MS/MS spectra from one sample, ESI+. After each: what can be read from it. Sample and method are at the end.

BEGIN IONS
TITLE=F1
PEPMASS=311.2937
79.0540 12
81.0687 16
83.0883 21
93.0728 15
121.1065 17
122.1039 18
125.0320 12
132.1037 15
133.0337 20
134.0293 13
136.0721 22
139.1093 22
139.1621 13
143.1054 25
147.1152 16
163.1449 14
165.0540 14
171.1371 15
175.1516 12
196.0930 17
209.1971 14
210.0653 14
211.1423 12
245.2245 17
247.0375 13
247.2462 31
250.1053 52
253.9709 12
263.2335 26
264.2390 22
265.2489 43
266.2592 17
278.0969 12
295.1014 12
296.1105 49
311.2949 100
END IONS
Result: Tentative composition C20H39O2+. Much of the strong signal is not assigned to this ion. RT = 0.7 min

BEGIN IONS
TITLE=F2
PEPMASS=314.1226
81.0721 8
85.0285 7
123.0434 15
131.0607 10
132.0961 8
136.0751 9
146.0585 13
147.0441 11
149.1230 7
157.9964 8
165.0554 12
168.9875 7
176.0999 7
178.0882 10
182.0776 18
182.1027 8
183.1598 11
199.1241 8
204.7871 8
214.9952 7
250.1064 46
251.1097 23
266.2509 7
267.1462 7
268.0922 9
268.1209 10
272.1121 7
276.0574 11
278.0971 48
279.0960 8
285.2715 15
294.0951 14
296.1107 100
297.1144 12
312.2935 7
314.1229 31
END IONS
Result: Tentative composition C14H20NO7+. RT = 0.7 min

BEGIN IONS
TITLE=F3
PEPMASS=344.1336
113.0325 4
123.0471 9
127.0319 5
128.0413 6
129.0650 5
135.0306 5
136.0737 9
137.0330 4
148.0727 12
156.0684 5
160.0739 6
165.0543 14 C9H9O3+
182.0831 6
184.1134 5
190.0286 7
194.0785 6
199.0601 5 C9H11O5+
214.1404 6
219.0875 7 C9H15O6+
231.0280 5 C12H7O5+
246.1429 5
280.1164 19
294.1036 5
308.1086 13
309.1181 6
310.1857 4
326.1219 100 C15H20NO7+ loss of H2O
327.1259 14
327.1635 8
328.1195 6
329.1925 7
330.1782 5
342.1211 8
342.1530 7
342.2166 9
344.1301 21
END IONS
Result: Composition C15H22NO8+; not identified further. A better scan would help confirm this. Confidence 0.94. RT = 0.7 min

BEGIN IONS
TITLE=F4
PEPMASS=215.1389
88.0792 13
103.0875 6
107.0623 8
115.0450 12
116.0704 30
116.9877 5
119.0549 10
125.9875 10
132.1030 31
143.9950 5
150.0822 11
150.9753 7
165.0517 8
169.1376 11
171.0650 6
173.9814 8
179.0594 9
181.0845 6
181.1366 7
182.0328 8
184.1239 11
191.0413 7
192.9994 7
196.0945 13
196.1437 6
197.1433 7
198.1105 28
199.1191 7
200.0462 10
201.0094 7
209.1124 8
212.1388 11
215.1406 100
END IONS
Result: Tentative composition C10H19N2O3+. RT = 0.7 min

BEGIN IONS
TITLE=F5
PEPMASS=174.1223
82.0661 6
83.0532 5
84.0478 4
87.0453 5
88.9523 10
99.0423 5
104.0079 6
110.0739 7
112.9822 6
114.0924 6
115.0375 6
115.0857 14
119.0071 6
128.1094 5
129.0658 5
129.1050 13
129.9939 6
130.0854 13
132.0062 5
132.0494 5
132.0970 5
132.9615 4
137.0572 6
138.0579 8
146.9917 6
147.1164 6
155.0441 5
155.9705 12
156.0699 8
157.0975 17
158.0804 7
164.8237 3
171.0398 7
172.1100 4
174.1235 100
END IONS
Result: Tentative composition C7H16N3O2+. A better scan would help confirm this. RT = 0.7 min

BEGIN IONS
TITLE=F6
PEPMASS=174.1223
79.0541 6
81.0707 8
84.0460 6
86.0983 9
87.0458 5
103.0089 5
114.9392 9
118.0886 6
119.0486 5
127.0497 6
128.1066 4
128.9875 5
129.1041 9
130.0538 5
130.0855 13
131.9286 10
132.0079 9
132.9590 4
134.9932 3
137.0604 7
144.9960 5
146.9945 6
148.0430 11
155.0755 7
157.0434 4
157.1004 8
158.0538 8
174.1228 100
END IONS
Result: Tentative composition C7H16N3O2+. A better scan would help confirm this. RT = 0.7 min

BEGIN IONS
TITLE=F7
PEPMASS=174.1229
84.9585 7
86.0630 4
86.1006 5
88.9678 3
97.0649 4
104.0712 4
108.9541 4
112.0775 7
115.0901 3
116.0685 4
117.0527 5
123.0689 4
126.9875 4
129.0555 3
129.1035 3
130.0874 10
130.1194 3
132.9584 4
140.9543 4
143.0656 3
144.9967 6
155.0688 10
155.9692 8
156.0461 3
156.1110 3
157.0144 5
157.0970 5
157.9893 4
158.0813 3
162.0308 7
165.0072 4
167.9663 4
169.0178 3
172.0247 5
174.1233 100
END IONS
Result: Tentative composition C7H16N3O2+. A better scan would help confirm this. RT = 0.7 min

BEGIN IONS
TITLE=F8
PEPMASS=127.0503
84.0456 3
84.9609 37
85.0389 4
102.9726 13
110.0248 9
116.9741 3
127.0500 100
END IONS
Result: Composition C5H7N2O2+; not identified further. A better scan would help confirm this. RT = 0.7 min

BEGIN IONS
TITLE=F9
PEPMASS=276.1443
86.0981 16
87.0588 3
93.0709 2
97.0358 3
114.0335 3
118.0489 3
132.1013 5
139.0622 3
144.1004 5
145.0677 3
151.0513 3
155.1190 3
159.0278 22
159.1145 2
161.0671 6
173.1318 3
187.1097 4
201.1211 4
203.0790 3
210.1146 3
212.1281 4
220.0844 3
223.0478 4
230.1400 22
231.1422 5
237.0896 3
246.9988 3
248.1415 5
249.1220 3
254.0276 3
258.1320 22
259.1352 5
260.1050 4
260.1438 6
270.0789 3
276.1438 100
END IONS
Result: Tentative composition C12H22NO6+. A better scan would help confirm this. RT = 0.8 min

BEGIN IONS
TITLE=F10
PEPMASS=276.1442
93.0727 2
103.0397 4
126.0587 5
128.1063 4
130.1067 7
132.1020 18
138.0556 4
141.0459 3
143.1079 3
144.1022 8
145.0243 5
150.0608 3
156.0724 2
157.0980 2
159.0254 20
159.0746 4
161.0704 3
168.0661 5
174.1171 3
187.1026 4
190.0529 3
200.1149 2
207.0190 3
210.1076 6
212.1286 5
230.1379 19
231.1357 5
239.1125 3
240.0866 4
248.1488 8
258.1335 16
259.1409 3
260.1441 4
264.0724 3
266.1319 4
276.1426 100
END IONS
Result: Tentative composition C12H22NO6+. RT = 0.8 min

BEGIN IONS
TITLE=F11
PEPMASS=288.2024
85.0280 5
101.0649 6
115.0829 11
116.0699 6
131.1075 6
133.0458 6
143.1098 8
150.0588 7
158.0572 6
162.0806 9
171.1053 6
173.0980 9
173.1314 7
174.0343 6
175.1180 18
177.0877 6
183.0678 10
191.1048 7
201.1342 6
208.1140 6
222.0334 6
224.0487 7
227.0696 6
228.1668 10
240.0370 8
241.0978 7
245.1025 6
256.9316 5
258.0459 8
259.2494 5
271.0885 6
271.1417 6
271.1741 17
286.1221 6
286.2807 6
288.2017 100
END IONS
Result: Composition C12H26N5O3+; not identified further. A better scan would help confirm this. RT = 0.8 min

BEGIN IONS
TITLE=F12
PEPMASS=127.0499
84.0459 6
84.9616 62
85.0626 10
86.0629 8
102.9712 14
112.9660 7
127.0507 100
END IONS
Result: Likely formula C5H6N2O2 ([M+H]+, ion C5H7N2O2+). RT = 0.8 min

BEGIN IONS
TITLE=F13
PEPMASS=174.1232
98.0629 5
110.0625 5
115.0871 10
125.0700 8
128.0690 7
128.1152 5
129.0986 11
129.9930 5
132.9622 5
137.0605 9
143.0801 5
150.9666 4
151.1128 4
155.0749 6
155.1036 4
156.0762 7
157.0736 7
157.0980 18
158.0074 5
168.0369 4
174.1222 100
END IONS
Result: Losses from the precursor: NH3 to 157.0980. Low-mass fragments fit 115.0871 C5H11N2O+. RT = 0.8 min

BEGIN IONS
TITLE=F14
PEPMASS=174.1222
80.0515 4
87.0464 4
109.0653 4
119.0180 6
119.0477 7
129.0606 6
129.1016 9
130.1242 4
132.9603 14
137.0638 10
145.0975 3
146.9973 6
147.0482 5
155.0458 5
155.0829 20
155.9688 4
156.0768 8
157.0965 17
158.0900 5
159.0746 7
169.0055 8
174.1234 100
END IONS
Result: Tentative composition C7H16N3O2+. A better scan would help confirm this. RT = 0.8 min

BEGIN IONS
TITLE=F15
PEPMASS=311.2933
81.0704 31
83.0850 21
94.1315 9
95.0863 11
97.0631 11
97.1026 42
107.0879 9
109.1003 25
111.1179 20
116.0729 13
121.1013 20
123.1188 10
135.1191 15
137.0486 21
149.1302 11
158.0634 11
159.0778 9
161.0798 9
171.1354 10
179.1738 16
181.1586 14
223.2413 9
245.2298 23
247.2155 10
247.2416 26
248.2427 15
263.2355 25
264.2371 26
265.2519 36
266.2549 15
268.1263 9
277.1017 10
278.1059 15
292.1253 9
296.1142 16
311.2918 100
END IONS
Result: Losses from the precursor: C2H6O to 265.2519. Low-mass fragments fit 109.1003 C8H13+, 95.0863 C7H11+, 83.0850 C6H11+, 81.0704 C6H9+. RT = 0.8 min

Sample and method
Source: Mus musculus
Acquired on: maXis
Preparation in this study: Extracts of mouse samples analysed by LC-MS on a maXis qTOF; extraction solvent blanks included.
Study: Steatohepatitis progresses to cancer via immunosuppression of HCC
